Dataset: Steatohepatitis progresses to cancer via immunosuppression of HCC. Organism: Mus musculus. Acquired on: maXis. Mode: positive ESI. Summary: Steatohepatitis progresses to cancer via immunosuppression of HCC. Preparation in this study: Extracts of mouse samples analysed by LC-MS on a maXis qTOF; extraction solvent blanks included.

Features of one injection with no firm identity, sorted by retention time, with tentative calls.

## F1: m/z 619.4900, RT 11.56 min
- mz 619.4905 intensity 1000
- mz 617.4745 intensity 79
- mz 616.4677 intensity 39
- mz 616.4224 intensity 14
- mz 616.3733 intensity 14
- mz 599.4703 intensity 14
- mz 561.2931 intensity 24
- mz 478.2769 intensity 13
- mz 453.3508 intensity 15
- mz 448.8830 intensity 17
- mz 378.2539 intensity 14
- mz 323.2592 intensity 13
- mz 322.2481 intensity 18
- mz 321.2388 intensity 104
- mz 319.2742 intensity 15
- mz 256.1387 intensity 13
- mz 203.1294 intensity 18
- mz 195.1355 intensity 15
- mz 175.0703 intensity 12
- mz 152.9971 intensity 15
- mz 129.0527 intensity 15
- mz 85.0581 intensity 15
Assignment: Tentative composition C38H67O6+. This scan alone may not settle the call.

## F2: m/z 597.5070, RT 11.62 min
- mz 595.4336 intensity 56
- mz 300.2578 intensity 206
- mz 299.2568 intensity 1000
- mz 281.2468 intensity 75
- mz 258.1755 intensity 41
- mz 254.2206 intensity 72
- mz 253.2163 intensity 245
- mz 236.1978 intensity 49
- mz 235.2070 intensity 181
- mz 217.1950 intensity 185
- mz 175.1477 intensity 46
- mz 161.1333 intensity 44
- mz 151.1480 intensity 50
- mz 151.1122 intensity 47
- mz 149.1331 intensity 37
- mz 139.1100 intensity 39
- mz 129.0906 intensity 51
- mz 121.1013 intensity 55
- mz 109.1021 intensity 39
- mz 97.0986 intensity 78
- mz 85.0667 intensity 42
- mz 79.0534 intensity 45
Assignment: Tentative composition C36H69O6+.
Assigned peaks: 79.0534 C6H7+ | 121.1013 C9H13+ | 129.0906 C7H13O2+ | 151.1122 C10H15O+ | 151.1480 C11H19+ | 161.1333 C12H17+ | 175.1477 C13H19+ | 217.1950 C16H25+ | 235.2070 C16H27O+ | 253.2163 C16H29O2+ | 281.2468 C18H33O2+ | 299.2568 C18H35O3+

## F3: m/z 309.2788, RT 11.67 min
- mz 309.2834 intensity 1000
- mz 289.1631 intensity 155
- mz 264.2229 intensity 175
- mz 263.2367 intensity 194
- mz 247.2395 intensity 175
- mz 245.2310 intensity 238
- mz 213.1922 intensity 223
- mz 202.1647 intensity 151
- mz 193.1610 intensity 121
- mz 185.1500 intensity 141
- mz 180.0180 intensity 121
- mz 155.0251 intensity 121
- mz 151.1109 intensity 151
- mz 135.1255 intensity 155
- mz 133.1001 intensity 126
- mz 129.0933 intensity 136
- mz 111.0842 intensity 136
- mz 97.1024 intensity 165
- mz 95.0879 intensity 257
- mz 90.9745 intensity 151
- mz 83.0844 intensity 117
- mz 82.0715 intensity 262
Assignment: Mass differences fit C2H7N to 264.2229, C2H6O to 263.2367. Fragments with one fitting formula: 97.1024 C7H13+, 83.0844 C6H11+. No formula scored well. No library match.

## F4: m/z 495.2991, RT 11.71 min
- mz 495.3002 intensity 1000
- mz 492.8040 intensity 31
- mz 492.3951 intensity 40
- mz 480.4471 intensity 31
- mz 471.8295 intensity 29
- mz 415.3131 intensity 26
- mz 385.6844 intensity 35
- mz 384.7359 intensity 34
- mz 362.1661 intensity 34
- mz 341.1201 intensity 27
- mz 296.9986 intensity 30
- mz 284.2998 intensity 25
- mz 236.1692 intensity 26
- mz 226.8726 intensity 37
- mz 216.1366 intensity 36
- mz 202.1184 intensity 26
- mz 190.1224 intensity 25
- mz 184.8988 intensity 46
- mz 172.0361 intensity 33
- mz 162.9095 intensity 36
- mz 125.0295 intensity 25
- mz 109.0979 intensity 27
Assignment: The ion is C29H45NaO3P+. This ion alone may not settle the call.

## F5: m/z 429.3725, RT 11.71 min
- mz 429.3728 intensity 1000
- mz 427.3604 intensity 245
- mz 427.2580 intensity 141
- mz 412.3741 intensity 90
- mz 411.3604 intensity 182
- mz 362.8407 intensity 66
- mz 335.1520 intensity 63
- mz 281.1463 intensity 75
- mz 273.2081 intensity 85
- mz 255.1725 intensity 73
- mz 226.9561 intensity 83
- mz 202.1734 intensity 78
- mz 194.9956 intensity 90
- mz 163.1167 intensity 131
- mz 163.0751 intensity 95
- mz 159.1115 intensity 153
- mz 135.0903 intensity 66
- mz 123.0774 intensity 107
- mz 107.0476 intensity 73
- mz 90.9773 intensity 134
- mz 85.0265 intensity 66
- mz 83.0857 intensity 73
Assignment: Tentative composition C29H49O2+.

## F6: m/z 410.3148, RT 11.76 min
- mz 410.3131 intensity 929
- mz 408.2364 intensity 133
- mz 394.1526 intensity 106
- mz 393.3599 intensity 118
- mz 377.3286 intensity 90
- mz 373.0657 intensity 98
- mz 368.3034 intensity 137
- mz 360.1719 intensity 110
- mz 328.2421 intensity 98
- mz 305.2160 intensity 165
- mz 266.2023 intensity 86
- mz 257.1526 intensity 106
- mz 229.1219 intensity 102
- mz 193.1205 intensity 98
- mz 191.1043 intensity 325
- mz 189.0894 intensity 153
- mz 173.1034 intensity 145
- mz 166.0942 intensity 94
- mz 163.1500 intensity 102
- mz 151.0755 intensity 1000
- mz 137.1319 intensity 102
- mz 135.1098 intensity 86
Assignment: Mass differences fit C2H2O to 368.3034. No formula scored well. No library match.

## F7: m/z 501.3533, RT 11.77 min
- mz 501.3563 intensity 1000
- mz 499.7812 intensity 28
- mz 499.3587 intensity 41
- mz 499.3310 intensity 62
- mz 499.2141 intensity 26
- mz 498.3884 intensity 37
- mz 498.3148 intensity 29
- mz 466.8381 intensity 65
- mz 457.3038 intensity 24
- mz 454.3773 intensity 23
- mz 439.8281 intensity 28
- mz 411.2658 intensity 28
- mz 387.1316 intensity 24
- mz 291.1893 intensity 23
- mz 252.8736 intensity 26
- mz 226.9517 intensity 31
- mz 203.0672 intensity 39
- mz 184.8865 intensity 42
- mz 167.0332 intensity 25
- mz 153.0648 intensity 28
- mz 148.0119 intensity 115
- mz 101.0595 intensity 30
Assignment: Tentative composition C29H50NaO5+. This ion alone may not settle the call.

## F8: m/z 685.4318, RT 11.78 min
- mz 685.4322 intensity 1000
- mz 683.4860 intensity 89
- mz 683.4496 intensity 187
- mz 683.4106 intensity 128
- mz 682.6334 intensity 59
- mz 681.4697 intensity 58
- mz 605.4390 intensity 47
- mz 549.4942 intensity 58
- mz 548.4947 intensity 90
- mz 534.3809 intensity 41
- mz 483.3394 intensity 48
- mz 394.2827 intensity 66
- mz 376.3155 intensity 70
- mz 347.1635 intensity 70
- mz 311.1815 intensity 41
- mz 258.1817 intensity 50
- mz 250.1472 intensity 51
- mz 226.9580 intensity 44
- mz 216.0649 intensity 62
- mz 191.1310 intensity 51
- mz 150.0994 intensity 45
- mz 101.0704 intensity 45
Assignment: The ion is C42H63NaO4P+. This ion alone may not settle the call.

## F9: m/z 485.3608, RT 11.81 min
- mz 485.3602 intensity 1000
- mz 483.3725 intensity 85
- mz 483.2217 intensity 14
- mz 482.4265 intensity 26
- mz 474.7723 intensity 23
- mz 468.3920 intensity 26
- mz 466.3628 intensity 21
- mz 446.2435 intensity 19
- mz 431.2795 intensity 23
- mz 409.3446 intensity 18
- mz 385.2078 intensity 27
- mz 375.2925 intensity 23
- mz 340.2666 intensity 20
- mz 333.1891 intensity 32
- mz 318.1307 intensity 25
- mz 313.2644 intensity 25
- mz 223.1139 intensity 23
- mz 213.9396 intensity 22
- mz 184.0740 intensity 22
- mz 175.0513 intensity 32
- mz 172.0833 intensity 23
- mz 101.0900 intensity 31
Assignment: Tentative composition C31H49O4+. Possibly formed in the source.

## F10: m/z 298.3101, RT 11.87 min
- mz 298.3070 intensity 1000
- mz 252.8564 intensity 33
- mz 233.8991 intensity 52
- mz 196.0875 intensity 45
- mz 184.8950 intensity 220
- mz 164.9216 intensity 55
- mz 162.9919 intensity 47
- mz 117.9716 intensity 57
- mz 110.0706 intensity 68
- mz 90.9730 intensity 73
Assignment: Tentative composition C19H40NO+.

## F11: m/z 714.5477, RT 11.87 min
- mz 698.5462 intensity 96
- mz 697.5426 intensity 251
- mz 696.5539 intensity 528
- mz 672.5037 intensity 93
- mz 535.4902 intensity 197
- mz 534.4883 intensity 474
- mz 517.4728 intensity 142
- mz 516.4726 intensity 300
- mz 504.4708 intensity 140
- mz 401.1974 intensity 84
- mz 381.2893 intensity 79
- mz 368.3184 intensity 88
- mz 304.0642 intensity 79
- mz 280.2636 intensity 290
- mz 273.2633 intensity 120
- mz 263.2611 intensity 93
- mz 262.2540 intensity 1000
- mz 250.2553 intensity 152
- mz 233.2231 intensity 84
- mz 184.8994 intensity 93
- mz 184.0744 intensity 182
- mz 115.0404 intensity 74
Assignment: Likely the lipid HexCer 34:2;O3 (C40H75NO9, [M+H]+).
Assigned peaks: 115.0404 C5H7O3+ | 184.0744 C12H10NO+ | 250.2553 C17H32N+ | 262.2540 C18H32N+ | 280.2636 C18H34NO+ | 368.3184 C22H42NO3+ | 516.4726 C34H62NO2+ | 517.4728 C38H61+ | 534.4883 C34H64NO3+ | 672.5037 C37H70NO9+ loss of C3H6

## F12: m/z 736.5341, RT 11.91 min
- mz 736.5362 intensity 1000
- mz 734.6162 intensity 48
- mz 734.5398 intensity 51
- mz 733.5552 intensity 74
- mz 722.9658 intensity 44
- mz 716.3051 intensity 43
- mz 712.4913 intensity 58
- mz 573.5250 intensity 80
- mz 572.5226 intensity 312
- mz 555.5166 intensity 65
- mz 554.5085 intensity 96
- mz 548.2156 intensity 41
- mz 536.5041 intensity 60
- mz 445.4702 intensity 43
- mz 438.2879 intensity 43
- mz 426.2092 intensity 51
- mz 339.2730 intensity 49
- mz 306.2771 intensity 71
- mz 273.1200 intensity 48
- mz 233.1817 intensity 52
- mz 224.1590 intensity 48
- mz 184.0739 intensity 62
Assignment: Tentatively the lipid HexCer 34:2;O3 (C40H75NO9, [M+Na]+). This ion alone may not settle the call.
Assigned peaks: 426.2092 C19H33NNaO8+ | 438.2879 C24H40NO6+ | 554.5085 C34H68NO4+ | 572.5226 C34H70NO5+ | 736.5362 precursor

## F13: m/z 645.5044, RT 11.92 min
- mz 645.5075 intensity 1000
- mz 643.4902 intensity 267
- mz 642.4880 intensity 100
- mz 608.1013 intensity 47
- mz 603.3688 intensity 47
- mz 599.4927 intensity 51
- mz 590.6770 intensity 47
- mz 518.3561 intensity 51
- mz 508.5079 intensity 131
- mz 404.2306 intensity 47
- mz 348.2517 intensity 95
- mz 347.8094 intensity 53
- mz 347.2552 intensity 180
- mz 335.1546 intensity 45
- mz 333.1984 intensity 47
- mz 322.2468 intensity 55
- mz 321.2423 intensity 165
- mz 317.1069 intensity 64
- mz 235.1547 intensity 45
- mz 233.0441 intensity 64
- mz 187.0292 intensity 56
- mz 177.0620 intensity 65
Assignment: Tentative composition C38H70NaO6+. This scan alone may not settle the call.

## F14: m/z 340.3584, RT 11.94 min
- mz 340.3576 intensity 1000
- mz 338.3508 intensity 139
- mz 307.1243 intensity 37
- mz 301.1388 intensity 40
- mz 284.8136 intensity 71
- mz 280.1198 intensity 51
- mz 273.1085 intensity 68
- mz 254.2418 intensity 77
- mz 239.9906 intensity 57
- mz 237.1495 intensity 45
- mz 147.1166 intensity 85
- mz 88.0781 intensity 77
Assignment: Tentative composition C22H46NO+. This scan alone may not settle the call.

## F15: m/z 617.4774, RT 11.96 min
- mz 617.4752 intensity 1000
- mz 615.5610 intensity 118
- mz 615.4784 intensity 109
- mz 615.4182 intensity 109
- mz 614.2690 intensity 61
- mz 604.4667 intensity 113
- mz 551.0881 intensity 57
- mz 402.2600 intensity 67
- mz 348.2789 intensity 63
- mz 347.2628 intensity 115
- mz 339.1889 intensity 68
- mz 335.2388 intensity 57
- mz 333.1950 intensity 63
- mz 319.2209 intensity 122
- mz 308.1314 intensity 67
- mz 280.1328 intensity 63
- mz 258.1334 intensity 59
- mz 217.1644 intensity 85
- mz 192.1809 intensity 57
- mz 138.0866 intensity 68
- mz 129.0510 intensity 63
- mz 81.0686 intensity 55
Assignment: Tentative composition C38H65O6+. This scan alone may not settle the call.

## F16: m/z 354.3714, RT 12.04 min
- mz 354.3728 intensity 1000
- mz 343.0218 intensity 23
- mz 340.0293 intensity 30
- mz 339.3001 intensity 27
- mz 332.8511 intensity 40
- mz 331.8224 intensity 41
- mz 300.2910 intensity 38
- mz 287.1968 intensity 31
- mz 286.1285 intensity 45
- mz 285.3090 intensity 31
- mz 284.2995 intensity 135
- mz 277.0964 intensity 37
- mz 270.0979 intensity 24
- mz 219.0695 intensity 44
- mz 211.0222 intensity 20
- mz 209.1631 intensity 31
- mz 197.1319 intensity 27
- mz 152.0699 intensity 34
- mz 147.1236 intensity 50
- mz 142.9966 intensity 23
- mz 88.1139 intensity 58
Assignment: Tentative composition C23H48NO+. This scan alone may not settle the call.

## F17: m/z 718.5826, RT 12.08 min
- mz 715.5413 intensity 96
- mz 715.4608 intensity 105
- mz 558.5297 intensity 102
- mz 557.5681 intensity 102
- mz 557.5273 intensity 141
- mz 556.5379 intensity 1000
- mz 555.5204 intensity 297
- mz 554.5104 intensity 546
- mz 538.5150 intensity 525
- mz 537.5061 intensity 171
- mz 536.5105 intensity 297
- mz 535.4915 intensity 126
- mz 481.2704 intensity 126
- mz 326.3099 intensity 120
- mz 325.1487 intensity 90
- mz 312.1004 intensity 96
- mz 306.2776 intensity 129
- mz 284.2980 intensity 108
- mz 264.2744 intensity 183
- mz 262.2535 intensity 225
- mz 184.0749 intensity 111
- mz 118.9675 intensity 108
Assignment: Tentatively the lipid HexCer 34:0;O3 (C40H79NO9, [M+H]+).
Assigned peaks: 184.0749 C12H10NO+ | 262.2535 C18H32N+ | 306.2776 C20H36NO+ | 325.1487 C13H25O9+ | 537.5061 C38H65O+ | 538.5150 C34H68NO3+ | 554.5104 C34H68NO4+ | 557.5273 C38H69O2+ | 557.5681 C39H73O+ | 558.5297 C37H68NO2+

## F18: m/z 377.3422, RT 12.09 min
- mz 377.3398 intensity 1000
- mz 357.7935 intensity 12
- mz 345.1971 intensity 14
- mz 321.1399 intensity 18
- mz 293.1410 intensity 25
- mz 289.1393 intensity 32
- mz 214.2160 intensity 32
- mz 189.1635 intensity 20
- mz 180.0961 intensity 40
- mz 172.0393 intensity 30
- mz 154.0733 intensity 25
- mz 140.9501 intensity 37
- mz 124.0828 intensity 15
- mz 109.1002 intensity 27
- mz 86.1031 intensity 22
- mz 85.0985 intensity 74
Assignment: Tentative composition C25H45O2+. This scan alone may not settle the call.

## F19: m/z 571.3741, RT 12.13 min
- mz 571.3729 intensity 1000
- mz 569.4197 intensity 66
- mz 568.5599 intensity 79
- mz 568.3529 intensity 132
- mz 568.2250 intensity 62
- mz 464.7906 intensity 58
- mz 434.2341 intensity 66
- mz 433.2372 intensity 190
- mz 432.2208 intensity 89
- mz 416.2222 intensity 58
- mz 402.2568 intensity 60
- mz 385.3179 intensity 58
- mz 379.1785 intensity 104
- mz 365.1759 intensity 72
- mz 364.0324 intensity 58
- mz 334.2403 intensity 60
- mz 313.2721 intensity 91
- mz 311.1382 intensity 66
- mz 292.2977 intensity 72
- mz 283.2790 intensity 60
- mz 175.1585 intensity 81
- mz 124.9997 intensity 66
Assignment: Tentative composition C38H51O4+. This scan alone may not settle the call.

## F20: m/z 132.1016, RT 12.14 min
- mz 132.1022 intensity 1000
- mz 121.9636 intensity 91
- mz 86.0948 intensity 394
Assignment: [M+H]+ of C6H13NO2; a weak lead is Leucine, CC(C)CC(N)C(=O)O or something close to it. Likely class: Carboxylic acids and derivatives. This scan alone may not settle the call.
Ranked candidates for C6H13NO2 [M+H]+: Leucine, CC(C)CC(N)C(=O)O: 0.67 | Isoleucine, CCC(C)C(N)C(=O)O: 0.04 | none of these: 0.29
Assigned peaks: 86.0948 C5H12N+ loss of CH2O2 | 132.1022 precursor

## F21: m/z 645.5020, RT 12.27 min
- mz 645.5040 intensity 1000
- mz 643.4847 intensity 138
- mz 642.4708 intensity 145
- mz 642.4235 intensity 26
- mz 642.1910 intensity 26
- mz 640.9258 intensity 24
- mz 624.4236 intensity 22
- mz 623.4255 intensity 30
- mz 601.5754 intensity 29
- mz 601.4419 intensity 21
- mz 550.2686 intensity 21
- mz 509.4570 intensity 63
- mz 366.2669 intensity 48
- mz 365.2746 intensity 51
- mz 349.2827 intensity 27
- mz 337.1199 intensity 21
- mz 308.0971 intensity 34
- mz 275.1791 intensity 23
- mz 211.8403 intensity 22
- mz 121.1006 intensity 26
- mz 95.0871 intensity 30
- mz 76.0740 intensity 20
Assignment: Tentative composition C40H69O6+. This scan alone may not settle the call.

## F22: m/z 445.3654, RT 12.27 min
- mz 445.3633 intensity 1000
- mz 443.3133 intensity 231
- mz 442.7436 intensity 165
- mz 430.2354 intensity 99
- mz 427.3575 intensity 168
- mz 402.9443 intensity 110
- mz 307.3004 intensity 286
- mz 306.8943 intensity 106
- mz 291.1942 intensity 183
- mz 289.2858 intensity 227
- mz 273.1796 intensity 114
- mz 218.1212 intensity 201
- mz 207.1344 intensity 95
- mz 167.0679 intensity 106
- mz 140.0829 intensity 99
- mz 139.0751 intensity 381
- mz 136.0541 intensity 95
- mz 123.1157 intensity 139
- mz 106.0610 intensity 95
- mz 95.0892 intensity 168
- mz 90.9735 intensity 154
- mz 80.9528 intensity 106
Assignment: The ion is C29H49O3+. This scan alone may not settle the call.
